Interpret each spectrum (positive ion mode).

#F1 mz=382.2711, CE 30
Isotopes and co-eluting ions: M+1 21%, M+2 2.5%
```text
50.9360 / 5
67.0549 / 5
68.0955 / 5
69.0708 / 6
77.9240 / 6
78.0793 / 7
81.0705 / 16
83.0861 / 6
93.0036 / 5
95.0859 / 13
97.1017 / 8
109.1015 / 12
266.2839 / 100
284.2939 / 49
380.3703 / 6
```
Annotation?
Composition C18H41NO5P+; not identified further. This scan alone may not settle the call. RT 1.1 min.

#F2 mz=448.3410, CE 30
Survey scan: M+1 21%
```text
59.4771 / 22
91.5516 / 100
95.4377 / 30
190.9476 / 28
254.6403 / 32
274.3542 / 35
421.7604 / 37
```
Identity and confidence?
Composition C27H46NO4+; not identified further. This scan alone may not settle the call. Much of the strong signal is not assigned to this ion. RT 1.1 min.

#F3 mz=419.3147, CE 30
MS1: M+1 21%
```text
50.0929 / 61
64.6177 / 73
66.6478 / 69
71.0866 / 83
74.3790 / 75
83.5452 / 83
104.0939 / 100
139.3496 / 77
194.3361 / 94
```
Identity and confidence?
Composition C26H43O4+; not identified further. This scan alone may not settle the call. Much of the strong signal is not assigned to this ion. RT 1.1 min.

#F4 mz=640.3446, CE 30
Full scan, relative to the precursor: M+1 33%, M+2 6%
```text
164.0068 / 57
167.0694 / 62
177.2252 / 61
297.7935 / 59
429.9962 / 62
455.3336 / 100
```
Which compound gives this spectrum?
Composition C29H55NO12P+; not identified further. This scan alone may not settle the call. RT 1.1 min.

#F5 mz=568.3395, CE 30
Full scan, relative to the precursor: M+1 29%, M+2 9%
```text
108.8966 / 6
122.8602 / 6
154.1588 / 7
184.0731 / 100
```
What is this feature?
Best ion formula, uncertain: C30H51NO7P+. RT 1.1 min.
Peaks:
m/z 154.1588 C10H20N+
m/z 184.0731 C9H12O4+•

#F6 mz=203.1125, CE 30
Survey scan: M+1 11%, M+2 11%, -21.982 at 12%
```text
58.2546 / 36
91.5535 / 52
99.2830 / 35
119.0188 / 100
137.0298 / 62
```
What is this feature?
Reads as magnesium adduct ion (MgC8H19O4+). This scan alone may not settle the call. RT 1.1 min.

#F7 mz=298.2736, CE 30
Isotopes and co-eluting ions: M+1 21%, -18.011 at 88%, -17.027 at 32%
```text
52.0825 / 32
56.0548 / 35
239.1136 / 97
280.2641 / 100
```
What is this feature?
Composition C18H36NO2+; not identified further. RT 1.1 min.

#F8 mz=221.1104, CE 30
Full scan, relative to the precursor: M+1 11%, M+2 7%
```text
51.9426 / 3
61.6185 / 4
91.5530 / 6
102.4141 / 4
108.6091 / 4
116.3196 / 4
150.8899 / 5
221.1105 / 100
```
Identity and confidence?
Best ion formula, uncertain: C12H17N2S+. This scan alone may not settle the call. RT 1.1 min.

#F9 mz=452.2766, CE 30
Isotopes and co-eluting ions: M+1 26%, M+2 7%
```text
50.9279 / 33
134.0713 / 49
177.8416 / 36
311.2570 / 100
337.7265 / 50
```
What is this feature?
Best ion formula, uncertain: C21H43NO7P+. This scan alone may not settle the call. RT 1.1 min.

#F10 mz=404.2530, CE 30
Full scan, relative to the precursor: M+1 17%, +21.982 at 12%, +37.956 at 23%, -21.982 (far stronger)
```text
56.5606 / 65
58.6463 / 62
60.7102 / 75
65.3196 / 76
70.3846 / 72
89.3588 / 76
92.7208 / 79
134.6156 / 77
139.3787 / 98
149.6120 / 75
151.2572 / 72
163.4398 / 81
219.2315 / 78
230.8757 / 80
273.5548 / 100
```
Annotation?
Composition C18H40NNaO5P+; not identified further. Another ion of the same compound would help confirm this. Much of the strong signal is not assigned to this ion. RT 1.1 min.

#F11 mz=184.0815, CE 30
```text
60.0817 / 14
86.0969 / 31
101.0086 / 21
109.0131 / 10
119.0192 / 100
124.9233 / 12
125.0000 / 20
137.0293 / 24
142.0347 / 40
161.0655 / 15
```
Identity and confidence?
Losses from the precursor: C3H6 to 142.0347. No formula scored well. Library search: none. RT 1.2 min.

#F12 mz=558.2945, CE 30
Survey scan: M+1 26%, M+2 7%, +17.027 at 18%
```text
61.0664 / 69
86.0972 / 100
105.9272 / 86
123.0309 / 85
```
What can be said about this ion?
Composition C26H50KNO7P+; not identified further. Another ion of the same compound would help confirm this. RT 1.2 min.

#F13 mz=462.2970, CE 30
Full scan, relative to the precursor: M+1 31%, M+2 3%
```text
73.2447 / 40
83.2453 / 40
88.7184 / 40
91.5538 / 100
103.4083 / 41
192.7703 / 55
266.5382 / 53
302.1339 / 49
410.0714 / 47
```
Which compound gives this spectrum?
Composition C25H45KNO4+; not identified further. Another ion of the same compound would help confirm this. Much of the strong signal is not assigned to this ion. RT 1.2 min.

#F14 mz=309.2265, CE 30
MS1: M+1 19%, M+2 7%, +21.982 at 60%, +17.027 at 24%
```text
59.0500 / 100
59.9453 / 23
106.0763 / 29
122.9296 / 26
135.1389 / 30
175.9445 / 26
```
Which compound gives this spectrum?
Tentatively PPG (5), CC(O)COC(C)COC(C)COC(C)COC(C)CO (C15H32O6, [M+H]+). RT 1.2 min.

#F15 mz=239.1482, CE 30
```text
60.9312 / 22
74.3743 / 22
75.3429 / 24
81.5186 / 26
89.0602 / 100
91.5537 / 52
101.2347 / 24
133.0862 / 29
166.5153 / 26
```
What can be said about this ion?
[M+H]+ of C10H22O6, probably pentaethylene glycol, OCCOCCOCCOCCOCCO. Much of the strong signal is not assigned to this ion. The spectrum may be mixed. RT 1.2 min.

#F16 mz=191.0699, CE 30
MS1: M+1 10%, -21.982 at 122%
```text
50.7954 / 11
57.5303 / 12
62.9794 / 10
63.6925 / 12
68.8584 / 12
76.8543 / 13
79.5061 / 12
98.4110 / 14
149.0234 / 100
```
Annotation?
Best ion formula, uncertain: C11H11O3+. RT 1.2 min.
Peaks:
m/z 149.0234 C8H5O3+ loss of C3H6

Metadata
Organism or sample type: Homo sapiens
MS platform: Thermo Q Exactive Orbitrap
Study design: Untargeted lipidomics of whole blood from patients with maple syrup urine disease (MSUD), MSUD patients after liver transplantation, and healthy controls. The study asks how blood lipid profiles differ between these groups.
Material: whole blood
Method: reversed-phase C18, positive mode
Clinical group: maple syrup urine disease
Extract: methanol
Sample metadata: disease state: MSUD
Study: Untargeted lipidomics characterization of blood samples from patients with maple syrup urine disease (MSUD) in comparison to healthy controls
